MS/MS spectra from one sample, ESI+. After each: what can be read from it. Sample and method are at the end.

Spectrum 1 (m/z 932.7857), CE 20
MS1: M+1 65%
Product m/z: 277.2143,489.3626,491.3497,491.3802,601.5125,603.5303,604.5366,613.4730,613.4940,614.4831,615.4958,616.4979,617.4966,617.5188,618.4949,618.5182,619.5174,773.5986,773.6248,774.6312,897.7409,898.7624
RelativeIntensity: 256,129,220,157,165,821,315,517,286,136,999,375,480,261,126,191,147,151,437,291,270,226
label: -,C33H47NO2+•,C33H47O3+,-,-,-,-,-,-,-,C39H67O5+,-,C35H69O8+,-,C34H68NO8+,C39H70O5+•,-,-,C48H85O7+,-,-,C57H102O7+•
Annotation: Best ion formula, uncertain: C57H106NO8+. Confidence 0.76. It comes off at 6.6 min.

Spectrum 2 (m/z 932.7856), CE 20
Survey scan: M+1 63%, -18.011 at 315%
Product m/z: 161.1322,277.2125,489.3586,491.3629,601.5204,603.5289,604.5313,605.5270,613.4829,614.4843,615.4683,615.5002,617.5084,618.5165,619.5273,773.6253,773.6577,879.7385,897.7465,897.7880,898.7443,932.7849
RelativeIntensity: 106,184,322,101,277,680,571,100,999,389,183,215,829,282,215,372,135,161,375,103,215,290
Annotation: Best ion formula, uncertain: C57H106NO8+. A better scan would help confirm this. It comes off at 6.6 min.

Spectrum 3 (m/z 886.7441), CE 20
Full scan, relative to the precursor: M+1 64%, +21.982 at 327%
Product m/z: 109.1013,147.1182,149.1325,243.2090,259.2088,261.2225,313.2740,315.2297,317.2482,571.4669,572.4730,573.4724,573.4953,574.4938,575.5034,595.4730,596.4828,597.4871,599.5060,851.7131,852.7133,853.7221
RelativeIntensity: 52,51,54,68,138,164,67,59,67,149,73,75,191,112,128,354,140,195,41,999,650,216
label: C8H13+,-,C11H17+,-,-,C18H29O+,C19H37O3+,-,C21H33O2+,-,-,C33H65O7+,-,C37H66O4+•,C37H67O4+,-,C39H64O4+•,C39H65O4+,C39H67O4+,C55H95O6+,-,-
Annotation: Best ion formula, uncertain: C55H100NO7+. It comes off at 6.6 min.

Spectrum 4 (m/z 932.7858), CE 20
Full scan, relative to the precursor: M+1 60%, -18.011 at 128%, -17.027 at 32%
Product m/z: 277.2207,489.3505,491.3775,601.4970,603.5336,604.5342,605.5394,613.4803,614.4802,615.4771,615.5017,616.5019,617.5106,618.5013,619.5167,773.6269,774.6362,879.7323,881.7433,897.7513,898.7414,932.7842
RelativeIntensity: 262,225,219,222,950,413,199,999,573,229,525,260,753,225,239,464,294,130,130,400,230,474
label: -,C37H45+,C33H49NO2+•,-,C39H71O4+,-,-,-,-,-,C39H67O5+,-,C39H69O5+,-,-,C48H85O7+,C48H86O7+•,-,C56H99NO6+•,C57H101O7+,-,C57H106NO8+ (precursor)
Annotation: Best ion formula, uncertain: C57H106NO8+. Confidence 0.76. It comes off at 6.6 min.

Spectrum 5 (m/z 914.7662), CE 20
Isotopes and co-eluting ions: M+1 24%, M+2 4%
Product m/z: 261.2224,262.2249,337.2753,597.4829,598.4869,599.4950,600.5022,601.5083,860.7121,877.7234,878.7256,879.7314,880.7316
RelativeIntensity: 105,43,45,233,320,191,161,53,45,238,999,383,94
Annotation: Best ion formula, uncertain: C57H102NO7+. What was isolated is the M+2 isotope of that ion. Confidence 0.85. It comes off at 6.6 min.

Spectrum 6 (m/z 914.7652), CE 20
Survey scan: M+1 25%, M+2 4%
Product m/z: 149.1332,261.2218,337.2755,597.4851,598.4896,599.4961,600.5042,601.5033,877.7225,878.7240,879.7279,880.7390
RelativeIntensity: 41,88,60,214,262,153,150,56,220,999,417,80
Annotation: Ion formula C57H102NO7+; adduct and structure open. Class: Glycerolipids. What was isolated is the M+2 isotope of that ion. Confidence 0.93. It comes off at 6.7 min.

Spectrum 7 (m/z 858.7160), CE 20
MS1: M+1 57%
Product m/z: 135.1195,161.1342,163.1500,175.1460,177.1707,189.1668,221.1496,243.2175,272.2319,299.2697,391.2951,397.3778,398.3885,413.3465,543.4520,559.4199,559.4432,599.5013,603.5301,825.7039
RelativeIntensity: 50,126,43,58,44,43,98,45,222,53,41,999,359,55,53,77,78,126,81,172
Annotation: Best ion formula, uncertain: C53H96NO7+. A better scan would help confirm this. Much of the strong signal is not assigned to this ion. It comes off at 6.5 min.

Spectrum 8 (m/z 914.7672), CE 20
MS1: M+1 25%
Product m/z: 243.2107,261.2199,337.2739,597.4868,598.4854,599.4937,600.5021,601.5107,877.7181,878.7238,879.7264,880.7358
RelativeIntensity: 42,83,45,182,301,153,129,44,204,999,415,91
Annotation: Ion formula C57H102NO7+; adduct and structure open. Class: Glycerolipids. What was isolated is the M+2 isotope of that ion. Confidence 0.93. It comes off at 6.6 min.

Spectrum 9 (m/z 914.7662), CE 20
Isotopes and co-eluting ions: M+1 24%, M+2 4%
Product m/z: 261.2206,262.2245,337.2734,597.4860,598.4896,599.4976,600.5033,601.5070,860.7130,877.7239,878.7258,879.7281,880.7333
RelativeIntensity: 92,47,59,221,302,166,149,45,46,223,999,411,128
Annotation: Ion formula C57H102NO7+; adduct and structure open. Class: Glycerolipids. What was isolated is the M+2 isotope of that ion. Confidence 0.93. It comes off at 6.7 min.

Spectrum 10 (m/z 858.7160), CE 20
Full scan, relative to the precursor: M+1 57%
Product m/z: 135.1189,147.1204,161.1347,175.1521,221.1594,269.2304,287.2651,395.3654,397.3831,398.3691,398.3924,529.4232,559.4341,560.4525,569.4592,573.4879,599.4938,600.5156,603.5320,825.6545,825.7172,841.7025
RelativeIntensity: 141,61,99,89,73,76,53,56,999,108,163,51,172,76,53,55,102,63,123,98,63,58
label: -,-,-,-,-,-,-,C29H47+,C29H49+,-,C29H50+•,C34H57O4+,C35H59O5+,C31H62NO7+,C37H61O4+,C37H65O4+,C38H65NO4+•,-,C39H71O4+,-,-,-
Annotation: Likely Sitoindoside II, CCCCCCCCC=CCCCCCCCC(=O)OCC1OC(OC2CCC3(C)C(=CCC4C3CCC3(C)C(C(C)CCC(CC)C(C)C)CCC43)C2)C(O)C(O)C1O or a close isomer (C53H92O7, [M+NH4]+). Class: Steroids and steroid derivatives. Confidence 0.76. It comes off at 6.6 min.
Possible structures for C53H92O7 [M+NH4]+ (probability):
  Sitoindoside II, CCCCCCCCC=CCCCCCCCC(=O)OCC1OC(OC2CCC3(C)C(=CCC4C3CCC3(C)C(C(C)CCC(CC)C(C)C)CCC43)C2)C(O)C(O)C1O 0.47
  C=C(C)C(CC)CCC(C)C1CCC2C3CC=C4CC(OC5OC(COC(=O)CCCCCCCCCCCCCCCCC)C(O)C(O)C5O)CCC4(C)C3CCC12C 0.07
  CCCCCCCCCC=CCCCCCCCC(=O)OCC1OC(OC2CCC3(C)C(=CCC4C3CCC3(C)C(C(C)CCC(C)C(C)C)CCC43)C2)C(O)C(O)C1O 0.04
  CC=C(CCC(C)C1CCC2C3CC=C4CC(OC5OC(COC(=O)CCCCCCCCCCCCCCCCC)C(O)C(O)C5O)CCC4(C)C3CCC12C)C(C)C 0.04
  CCCCCCCCCCCCCCCCCCC(=O)OCC1OC(OC2CCC3(C)C(=CCC4C3CCC3(C)C(C(C)C=CC(C)C(C)C)CCC43)C2)C(O)C(O)C1O 0.04
  none of these 0.34

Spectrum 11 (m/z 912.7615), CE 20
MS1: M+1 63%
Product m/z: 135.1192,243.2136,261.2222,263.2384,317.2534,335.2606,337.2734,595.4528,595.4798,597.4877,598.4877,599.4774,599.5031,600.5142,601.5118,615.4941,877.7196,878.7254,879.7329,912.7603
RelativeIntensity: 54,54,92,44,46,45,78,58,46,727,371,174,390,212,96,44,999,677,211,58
label: -,-,C18H29O+,C18H31O+,-,-,C21H37O3+,-,-,C39H65O4+,-,-,C39H67O4+,C39H68O4+•,-,-,-,C56H96NO6+,C56H97NO6+•,C57H102NO7+ (precursor)
Annotation: Best ion formula, uncertain: C57H102NO7+. A better scan would help confirm this. Confidence 0.88. It comes off at 6.5 min.

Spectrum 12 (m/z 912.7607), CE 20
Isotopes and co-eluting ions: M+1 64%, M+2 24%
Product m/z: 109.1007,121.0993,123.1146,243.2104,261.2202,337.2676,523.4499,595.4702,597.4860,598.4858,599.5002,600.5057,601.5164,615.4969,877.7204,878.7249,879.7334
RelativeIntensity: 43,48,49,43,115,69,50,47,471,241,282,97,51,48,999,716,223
label: C8H13+,-,-,C18H27+,C18H29O+,-,C36H59O2+,C39H63O4+,C39H65O4+,C38H64NO4+,C39H67O4+,-,C39H69O4+,C39H67O5+,-,C56H96NO6+,C56H97NO6+•
Annotation: Ion formula C57H102NO7+; adduct and structure open. Class: Glycerolipids. Confidence 0.99. It comes off at 6.6 min.

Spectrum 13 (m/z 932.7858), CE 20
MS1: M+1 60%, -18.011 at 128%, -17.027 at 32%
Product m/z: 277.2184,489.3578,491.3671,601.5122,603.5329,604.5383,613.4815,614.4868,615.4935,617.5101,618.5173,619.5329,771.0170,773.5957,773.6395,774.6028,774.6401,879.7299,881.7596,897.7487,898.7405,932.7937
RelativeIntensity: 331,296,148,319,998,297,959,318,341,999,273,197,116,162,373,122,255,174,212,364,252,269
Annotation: Best ion formula, uncertain: C57H106NO8+. A better scan would help confirm this. It comes off at 6.6 min.

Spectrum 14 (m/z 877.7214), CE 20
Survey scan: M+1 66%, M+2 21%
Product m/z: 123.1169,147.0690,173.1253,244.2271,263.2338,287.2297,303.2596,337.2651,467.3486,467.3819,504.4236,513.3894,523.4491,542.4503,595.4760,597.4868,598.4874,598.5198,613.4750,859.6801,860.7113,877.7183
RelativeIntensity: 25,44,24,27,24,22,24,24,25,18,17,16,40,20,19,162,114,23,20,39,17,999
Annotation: Small ions: 123.1169 C9H15+. No confident formula. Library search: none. It comes off at 6.7 min.

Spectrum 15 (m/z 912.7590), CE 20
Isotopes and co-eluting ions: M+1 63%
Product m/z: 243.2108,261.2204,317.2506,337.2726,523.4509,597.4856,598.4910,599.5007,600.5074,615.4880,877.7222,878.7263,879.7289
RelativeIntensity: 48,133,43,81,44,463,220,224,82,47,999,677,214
label: C18H27+,C18H29O+,-,C21H37O3+,C36H59O2+,C39H65O4+,-,C39H67O4+,-,-,-,C56H96NO6+,-
Annotation: Ion formula C57H102NO7+; adduct and structure open. Class: Glycerolipids. Confidence 0.99. It comes off at 6.6 min.

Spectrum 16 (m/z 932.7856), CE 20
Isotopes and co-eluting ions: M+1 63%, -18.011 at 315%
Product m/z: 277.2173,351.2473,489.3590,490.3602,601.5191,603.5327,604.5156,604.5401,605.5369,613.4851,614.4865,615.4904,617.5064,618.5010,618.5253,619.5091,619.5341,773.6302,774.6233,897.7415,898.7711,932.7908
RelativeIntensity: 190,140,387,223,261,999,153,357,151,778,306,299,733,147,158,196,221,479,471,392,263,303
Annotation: Best ion formula, uncertain: C57H106NO8+. It comes off at 6.7 min.

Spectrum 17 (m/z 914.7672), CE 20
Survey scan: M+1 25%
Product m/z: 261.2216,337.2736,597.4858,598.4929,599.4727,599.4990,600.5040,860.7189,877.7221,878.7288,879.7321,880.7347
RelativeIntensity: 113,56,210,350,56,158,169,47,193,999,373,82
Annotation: Ion formula C57H102NO7+; adduct and structure open. Class: Glycerolipids. What was isolated is the M+2 isotope of that ion. Confidence 0.93. It comes off at 6.6 min.

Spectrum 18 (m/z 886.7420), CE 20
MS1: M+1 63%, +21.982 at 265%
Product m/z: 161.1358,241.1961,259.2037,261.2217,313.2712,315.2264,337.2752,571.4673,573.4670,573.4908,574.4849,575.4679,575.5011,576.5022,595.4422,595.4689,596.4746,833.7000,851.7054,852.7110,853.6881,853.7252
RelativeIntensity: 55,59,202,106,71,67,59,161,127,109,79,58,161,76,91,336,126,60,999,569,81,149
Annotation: Ion formula C55H100NO7+; adduct and structure open. It comes off at 6.6 min.

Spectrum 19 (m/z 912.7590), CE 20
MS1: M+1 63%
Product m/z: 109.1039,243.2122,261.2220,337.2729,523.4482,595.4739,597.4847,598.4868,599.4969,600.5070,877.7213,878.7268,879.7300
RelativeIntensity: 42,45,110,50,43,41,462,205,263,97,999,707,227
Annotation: Ion formula C57H102NO7+; adduct and structure open. It comes off at 6.6 min.

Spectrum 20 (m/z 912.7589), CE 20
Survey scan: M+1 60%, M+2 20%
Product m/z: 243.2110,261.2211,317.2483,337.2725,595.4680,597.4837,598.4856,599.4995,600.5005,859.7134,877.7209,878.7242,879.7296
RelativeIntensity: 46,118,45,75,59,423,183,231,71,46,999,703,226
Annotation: Best ion formula, uncertain: C57H102NO7+. It comes off at 6.7 min.

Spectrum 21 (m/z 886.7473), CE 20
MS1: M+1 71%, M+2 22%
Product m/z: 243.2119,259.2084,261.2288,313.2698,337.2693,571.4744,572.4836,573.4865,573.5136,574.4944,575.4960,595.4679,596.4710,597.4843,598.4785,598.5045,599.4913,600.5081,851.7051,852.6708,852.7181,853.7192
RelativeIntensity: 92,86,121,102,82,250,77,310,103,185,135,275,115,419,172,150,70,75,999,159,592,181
label: C18H27+,-,-,-,-,C37H63O4+,-,C37H65O4+,C37H67NO3+•,C37H66O4+•,-,-,-,C39H65O4+,-,C35H68NO6+,-,-,-,-,C55H96O6+•,-
Annotation: Best ion formula, uncertain: C55H100NO7+. Class: Glycerolipids. Confidence 0.81. It comes off at 6.5 min.

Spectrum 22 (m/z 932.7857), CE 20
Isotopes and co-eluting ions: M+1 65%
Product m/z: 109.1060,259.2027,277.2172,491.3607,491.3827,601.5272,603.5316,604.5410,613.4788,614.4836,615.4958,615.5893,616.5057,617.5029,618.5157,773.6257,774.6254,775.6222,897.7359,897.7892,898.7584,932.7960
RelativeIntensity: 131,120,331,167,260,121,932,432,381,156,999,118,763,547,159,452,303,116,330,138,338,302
label: -,-,C18H29O2+,-,-,-,C39H71O4+,C39H72O4+•,-,-,C39H67O5+,C38H79O5+,C39H68O5+•,C38H67NO5+•,-,C48H85O7+,C47H84NO7+,-,-,-,C57H102O7+•,C57H106NO8+ (precursor)
Annotation: Best ion formula, uncertain: C57H106NO8+. Class: Glycerolipids. Confidence 0.80. It comes off at 6.6 min.

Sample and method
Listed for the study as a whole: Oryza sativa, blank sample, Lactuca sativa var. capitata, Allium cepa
Acquired on: Waters Xevo G2 Q-Tof
Sample metadata: biomaterial provider: National BioResource Project; tissue: seed; organism: Glycine max; cultivar: TK780
Data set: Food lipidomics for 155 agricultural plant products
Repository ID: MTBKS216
